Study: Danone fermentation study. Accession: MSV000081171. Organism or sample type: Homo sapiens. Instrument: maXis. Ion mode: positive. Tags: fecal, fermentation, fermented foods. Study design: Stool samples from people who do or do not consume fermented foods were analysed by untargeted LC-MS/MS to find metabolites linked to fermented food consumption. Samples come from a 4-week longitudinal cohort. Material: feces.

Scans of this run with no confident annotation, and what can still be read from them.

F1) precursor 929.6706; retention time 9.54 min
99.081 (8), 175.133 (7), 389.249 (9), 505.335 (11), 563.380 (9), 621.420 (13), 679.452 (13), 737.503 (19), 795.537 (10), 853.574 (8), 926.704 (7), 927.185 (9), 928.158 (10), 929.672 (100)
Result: By mass alone: 99.081 C6H11O+.

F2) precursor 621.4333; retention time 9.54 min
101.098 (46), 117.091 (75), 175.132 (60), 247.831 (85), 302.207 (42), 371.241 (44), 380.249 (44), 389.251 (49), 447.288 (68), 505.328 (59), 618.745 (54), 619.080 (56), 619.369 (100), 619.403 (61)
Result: By mass alone: 117.091 C6H13O2+.

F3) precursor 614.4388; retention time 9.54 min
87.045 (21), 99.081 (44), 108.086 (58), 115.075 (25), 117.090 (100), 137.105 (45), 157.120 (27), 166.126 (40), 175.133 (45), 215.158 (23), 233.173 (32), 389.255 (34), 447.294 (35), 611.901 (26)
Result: By mass alone: 99.081 C6H11O+.
